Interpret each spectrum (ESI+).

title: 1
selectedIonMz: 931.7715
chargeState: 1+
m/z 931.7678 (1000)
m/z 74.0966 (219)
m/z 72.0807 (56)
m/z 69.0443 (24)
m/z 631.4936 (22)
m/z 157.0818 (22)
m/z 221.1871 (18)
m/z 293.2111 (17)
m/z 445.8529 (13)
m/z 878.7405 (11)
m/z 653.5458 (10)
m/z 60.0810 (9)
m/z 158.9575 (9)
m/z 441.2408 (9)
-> Fragments with one fitting formula: 74.0966 C4H12N+, 72.0807 C4H10N+, 69.0443 C3H5N2+. Formula: undetermined. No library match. tR 3141 s.

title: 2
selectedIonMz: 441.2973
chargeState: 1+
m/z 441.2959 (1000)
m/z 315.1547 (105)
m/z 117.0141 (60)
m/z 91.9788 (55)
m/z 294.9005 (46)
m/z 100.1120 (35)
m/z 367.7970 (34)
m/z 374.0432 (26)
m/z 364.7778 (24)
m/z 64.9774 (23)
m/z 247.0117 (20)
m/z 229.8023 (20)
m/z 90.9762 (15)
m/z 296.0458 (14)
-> Tentative composition C26H42NaO4+. tR 3011 s.

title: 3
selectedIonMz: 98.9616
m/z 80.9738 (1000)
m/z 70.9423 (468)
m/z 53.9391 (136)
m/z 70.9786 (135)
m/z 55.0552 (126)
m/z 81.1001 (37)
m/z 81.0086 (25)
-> Reads as inorganic or metal-containing ion. tR 2976 s.

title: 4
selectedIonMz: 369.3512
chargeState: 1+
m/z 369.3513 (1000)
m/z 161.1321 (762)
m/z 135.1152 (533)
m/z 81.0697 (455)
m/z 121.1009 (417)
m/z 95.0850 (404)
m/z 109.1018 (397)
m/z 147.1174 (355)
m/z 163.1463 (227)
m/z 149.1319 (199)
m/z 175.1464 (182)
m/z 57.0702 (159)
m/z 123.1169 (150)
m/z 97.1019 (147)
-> Tentatively 5-beta-cholestan-3-beta,6-beta-diol, CC(C)CCCC(C)C1CCC2C3CC(O)C4CC(O)CCC4(C)C3CCC12C or a related isomer (C27H48O2, [M+H-2H2O]+). Likely class: Steroids and steroid derivatives. tR 3128 s.
Possible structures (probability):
- Cholesterol, CC(C)CCCC(C)C1CCC2C3CC=C4CC(O)CCC4(C)C3CCC12C as [M+H-H2O]+: 0.30
- 5-beta-cholestan-3-beta,6-beta-diol, CC(C)CCCC(C)C1CCC2C3CC(O)C4CC(O)CCC4(C)C3CCC12C as [M+H-2H2O]+: 0.05
- not listed: 0.65
Fragment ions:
- 57.0702: C4H9+
- 81.0697: C6H9+
- 95.0850: C7H11+
- 97.1019: C7H13+
- 109.1018: C8H13+
- 121.1009: C9H13+
- 123.1169: C9H15+
- 147.1174: C11H15+
- 149.1319: C11H17+
- 161.1321: C12H17+
- 369.3513: precursor

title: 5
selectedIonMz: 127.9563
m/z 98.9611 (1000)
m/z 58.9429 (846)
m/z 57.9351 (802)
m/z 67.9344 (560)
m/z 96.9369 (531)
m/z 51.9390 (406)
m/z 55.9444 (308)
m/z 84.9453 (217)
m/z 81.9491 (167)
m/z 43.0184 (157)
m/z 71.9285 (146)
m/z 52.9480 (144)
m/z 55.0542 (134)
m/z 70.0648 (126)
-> Reads as inorganic or metal-containing ion. tR 3025 s.

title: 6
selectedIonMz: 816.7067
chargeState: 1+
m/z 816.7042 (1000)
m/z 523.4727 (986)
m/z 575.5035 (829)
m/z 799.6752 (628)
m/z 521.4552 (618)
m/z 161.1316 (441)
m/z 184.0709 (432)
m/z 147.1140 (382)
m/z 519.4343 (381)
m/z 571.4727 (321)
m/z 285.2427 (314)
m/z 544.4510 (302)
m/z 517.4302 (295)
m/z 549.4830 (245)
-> Losses from the precursor: NH3 to 799.6752. Fragments with one fitting formula: 161.1316 C12H17+. Formula: undetermined. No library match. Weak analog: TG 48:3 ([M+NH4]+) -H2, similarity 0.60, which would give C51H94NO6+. tR 3112 s.

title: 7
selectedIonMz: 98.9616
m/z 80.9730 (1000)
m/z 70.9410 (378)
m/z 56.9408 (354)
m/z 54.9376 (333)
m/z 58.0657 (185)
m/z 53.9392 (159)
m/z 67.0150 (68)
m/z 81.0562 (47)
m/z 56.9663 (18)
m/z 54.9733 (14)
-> Reads as inorganic or metal-containing ion. tR 3087 s.

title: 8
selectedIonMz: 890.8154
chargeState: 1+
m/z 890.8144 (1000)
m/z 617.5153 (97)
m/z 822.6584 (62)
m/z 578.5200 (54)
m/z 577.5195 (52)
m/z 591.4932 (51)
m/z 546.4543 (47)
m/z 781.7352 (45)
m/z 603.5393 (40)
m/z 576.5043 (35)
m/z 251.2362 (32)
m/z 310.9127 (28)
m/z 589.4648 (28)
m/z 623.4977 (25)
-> Tentative composition C56H108NO6+. tR 3097 s.

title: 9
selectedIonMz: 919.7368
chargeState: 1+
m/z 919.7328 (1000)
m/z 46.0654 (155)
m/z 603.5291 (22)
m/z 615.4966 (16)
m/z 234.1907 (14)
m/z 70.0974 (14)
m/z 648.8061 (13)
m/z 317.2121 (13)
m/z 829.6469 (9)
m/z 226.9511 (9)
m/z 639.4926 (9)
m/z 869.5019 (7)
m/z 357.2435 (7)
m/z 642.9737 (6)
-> Tentative composition C57H100NaO7+. tR 3028 s.

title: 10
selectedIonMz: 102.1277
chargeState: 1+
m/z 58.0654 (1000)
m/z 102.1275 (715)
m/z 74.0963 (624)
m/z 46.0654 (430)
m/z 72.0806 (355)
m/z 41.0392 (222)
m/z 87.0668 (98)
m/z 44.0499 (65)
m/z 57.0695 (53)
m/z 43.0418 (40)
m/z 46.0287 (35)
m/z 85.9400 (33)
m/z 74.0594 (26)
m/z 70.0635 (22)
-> Likely Triethylamine, CCN(CC)CC (C6H15N, [M+H]+). Likely class: Organonitrogen compounds. tR 3116 s.
Possible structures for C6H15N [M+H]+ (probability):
- Triethylamine, CCN(CC)CC: 0.80
- not listed: 0.20
Fragment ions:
- 41.0392: C3H5+ loss of C3H11N
- 44.0499: C2H6N+ loss of C4H10
- 46.0654: C2H8N+ loss of C4H8
- 57.0695: C4H9+ loss of C2H7N
- 58.0654: C3H8N+ loss of C3H8
- 72.0806: C4H10N+ loss of C2H6
- 74.0963: C4H12N+ loss of C2H4
- 102.1275: precursor

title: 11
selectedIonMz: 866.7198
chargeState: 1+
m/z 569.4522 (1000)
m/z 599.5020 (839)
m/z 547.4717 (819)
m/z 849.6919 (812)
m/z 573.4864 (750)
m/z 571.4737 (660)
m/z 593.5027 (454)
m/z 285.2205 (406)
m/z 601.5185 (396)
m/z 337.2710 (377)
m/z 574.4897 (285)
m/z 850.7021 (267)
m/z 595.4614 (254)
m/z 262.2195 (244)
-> Tentative composition C55H96NO6+. tR 3077 s.
Fragment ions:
- 285.2205: C20H29O+
- 337.2710: C21H37O3+
- 547.4717: C35H63O4+
- 569.4522: C37H61O4+
- 571.4737: C37H63O4+
- 573.4864: C37H65O4+
- 593.5027: C36H67NO5+•
- 595.4614: C38H61NO4+•
- 599.5020: C39H67O4+
- 601.5185: C39H69O4+
- 849.6919: C55H93O6+ loss of NH3
- 850.7021: C55H94O6+•

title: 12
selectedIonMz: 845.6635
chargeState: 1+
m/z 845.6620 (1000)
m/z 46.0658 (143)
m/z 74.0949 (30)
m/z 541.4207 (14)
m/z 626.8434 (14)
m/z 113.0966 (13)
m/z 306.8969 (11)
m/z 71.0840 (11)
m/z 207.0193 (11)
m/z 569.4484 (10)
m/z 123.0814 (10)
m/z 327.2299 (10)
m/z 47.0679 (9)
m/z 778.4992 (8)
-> Fragments with one fitting formula: 113.0966 C7H13O+, 46.0658 C2H8N+. Formula: undetermined. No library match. tR 2968 s.

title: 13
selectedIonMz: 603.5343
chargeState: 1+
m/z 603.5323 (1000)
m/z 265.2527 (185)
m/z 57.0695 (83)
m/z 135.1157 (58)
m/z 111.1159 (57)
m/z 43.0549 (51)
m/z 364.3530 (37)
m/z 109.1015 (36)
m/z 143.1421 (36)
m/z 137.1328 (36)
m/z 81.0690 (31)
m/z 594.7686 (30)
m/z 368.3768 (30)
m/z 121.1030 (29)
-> Tentative composition C39H71O4+. tR 3120 s.
Fragment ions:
- 43.0549: C3H7+
- 57.0695: C4H9+
- 81.0690: C6H9+
- 109.1015: C8H13+
- 111.1159: C8H15+
- 135.1157: C10H15+
- 137.1328: C10H17+
- 143.1421: C9H19O+
- 265.2527: C18H33O+
- 603.5323: precursor

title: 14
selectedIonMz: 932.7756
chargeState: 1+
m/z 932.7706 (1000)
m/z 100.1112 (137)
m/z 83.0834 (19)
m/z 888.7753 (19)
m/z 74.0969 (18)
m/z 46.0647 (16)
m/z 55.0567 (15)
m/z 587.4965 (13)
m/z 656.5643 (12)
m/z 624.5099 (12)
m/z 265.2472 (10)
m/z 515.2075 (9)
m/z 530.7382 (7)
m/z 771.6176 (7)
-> Fragments with one fitting formula: 100.1112 C6H14N+, 74.0969 C4H12N+, 46.0647 C2H8N+. Formula: undetermined. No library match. tR 3007 s.

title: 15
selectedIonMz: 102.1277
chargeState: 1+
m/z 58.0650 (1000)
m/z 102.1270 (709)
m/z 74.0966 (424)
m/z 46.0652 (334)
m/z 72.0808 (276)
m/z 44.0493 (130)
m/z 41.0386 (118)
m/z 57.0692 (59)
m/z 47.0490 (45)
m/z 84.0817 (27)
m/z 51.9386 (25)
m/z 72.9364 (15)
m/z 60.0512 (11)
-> Likely Triethylamine, CCN(CC)CC (C6H15N, [M+H]+). Likely class: Organonitrogen compounds. tR 2980 s.
Possible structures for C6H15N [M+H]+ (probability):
- Triethylamine, CCN(CC)CC: 0.80
- not listed: 0.20
Fragment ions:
- 41.0386: C3H5+ loss of C3H11N
- 44.0493: C2H6N+ loss of C4H10
- 46.0652: C2H8N+ loss of C4H8
- 57.0692: C4H9+ loss of C2H7N
- 58.0650: C3H8N+ loss of C3H8
- 72.0808: C4H10N+ loss of C2H6
- 74.0966: C4H12N+ loss of C2H4
- 102.1270: precursor

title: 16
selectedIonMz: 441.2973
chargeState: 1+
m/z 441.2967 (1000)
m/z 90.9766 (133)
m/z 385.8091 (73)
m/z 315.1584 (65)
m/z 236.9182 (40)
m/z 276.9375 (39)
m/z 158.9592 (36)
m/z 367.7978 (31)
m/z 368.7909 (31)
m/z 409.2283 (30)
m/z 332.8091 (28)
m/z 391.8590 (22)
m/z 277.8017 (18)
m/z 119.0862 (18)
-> Tentative composition C26H42NaO4+. This spectrum alone may not be enough to confirm it. tR 3067 s.

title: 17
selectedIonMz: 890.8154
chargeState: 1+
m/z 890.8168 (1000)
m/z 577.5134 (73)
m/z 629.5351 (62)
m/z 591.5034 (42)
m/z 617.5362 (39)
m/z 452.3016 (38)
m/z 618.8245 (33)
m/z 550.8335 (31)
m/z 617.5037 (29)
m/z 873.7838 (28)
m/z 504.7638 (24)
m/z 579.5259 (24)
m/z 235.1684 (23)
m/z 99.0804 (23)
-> Tentative composition C56H108NO6+. tR 3132 s.

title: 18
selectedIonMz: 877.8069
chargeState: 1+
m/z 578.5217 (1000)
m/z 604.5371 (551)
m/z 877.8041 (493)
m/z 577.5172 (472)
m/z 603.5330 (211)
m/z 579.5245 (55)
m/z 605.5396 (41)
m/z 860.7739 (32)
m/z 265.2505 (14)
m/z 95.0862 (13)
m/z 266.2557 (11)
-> The ion is C55H106NO6+. What was isolated is the M+1 isotope of that ion. tR 3150 s.

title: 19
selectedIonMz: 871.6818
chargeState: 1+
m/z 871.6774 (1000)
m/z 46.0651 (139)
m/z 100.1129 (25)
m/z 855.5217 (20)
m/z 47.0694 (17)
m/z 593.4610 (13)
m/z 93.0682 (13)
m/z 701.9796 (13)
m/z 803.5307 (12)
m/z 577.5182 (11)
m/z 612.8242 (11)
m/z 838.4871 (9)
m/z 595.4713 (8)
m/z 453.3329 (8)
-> Fragments with one fitting formula: 100.1129 C6H14N+, 46.0651 C2H8N+. Formula: undetermined. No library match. tR 3092 s.

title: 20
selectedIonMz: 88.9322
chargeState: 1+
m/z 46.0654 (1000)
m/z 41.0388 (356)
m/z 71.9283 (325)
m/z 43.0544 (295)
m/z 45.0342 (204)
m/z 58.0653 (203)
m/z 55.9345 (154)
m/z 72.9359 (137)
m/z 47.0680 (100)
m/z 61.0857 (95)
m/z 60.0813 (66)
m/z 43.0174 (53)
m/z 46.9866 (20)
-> Likely iron adduct ion: FeHO2+. tR 3121 s.

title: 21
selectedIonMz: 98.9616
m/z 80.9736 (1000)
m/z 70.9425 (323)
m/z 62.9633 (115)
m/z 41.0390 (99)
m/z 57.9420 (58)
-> Reads as inorganic or metal-containing ion. tR 3054 s.

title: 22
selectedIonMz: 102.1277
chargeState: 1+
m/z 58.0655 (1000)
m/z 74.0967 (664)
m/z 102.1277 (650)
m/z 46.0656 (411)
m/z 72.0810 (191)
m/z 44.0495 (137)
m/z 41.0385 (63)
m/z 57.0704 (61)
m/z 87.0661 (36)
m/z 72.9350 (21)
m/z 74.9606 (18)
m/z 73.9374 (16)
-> Likely Triethylamine, CCN(CC)CC (C6H15N, [M+H]+). Likely class: Organonitrogen compounds. tR 3082 s.
Possible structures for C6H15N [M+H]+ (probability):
- Triethylamine, CCN(CC)CC: 0.80
- not listed: 0.20
Fragment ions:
- 41.0385: C3H5+ loss of C3H11N
- 44.0495: C2H6N+ loss of C4H10
- 46.0656: C2H8N+ loss of C4H8
- 57.0704: C4H9+ loss of C2H7N
- 58.0655: C3H8N+ loss of C3H8
- 72.0810: C4H10N+ loss of C2H6
- 74.0967: C4H12N+ loss of C2H4
- 102.1277: precursor

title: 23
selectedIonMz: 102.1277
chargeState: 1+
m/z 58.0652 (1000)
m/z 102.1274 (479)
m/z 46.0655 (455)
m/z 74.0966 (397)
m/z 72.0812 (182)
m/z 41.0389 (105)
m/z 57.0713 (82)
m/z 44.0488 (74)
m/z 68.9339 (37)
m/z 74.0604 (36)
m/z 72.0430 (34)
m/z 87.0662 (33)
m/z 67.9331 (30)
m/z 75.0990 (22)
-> Likely Triethylamine, CCN(CC)CC (C6H15N, [M+H]+). Likely class: Organonitrogen compounds. tR 3045 s.
Possible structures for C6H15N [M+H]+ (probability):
- Triethylamine, CCN(CC)CC: 0.80
- not listed: 0.20
Fragment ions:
- 41.0389: C3H5+ loss of C3H11N
- 44.0488: C2H6N+ loss of C4H10
- 46.0655: C2H8N+ loss of C4H8
- 58.0652: C3H8N+ loss of C3H8
- 72.0812: C4H10N+ loss of C2H6
- 74.0966: C4H12N+ loss of C2H4
- 102.1274: precursor

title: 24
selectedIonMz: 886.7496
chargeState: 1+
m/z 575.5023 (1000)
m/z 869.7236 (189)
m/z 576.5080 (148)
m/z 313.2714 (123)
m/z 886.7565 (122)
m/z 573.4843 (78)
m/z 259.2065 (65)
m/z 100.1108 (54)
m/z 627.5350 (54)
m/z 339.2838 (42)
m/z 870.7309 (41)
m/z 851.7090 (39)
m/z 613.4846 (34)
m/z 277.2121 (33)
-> Tentative composition C55H100NO7+. tR 3154 s.
Fragment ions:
- 259.2065: C18H27O+
- 313.2714: C19H37O3+
- 573.4843: C37H65O4+
- 575.5023: C37H67O4+
- 627.5350: C41H71O4+
- 869.7236: C55H97O7+ loss of NH3
- 886.7565: precursor

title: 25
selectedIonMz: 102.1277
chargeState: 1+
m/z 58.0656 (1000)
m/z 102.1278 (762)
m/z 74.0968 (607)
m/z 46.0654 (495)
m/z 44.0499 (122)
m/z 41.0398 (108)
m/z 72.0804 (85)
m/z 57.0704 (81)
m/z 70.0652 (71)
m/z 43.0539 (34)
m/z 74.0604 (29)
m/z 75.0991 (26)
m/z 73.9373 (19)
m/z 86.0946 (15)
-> Likely Triethylamine, CCN(CC)CC (C6H15N, [M+H]+). Likely class: Organonitrogen compounds. tR 3151 s.
Possible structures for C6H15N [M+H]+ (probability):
- Triethylamine, CCN(CC)CC: 0.80
- not listed: 0.20
Fragment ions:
- 44.0499: C2H6N+ loss of C4H10
- 46.0654: C2H8N+ loss of C4H8
- 57.0704: C4H9+ loss of C2H7N
- 58.0656: C3H8N+ loss of C3H8
- 72.0804: C4H10N+ loss of C2H6
- 74.0968: C4H12N+ loss of C2H4
- 102.1278: precursor

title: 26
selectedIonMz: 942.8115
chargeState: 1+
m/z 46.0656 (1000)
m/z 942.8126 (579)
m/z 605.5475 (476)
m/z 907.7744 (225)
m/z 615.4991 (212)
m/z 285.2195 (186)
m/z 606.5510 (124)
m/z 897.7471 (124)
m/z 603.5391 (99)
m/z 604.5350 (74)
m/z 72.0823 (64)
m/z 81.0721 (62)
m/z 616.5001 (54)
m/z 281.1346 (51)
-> Losses from the precursor: H2O + NH3 to 907.7744. Fragments with one fitting formula: 46.0656 C2H8N+. Formula: undetermined. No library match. tR 2955 s.

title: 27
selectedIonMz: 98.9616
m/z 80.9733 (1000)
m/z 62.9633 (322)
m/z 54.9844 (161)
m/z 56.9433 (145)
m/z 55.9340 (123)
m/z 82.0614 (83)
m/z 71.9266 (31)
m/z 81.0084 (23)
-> Reads as inorganic or metal-containing ion. tR 3158 s.

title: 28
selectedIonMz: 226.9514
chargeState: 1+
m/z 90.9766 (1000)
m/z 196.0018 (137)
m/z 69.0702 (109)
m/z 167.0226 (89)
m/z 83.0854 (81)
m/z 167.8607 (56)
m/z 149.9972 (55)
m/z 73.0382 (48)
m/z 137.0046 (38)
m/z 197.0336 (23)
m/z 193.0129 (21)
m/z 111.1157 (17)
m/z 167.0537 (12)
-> Formula: undetermined. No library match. tR 3083 s.

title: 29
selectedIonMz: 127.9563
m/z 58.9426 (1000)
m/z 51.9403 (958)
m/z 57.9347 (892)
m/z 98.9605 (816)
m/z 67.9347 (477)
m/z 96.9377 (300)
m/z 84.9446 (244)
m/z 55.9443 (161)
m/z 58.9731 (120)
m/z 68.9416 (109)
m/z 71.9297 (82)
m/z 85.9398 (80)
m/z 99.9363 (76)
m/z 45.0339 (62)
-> Reads as inorganic or metal-containing ion. tR 2990 s.

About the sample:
Organism or sample type: Homo sapiens
MS platform: 6545 Q-TOF LC/MS
Title: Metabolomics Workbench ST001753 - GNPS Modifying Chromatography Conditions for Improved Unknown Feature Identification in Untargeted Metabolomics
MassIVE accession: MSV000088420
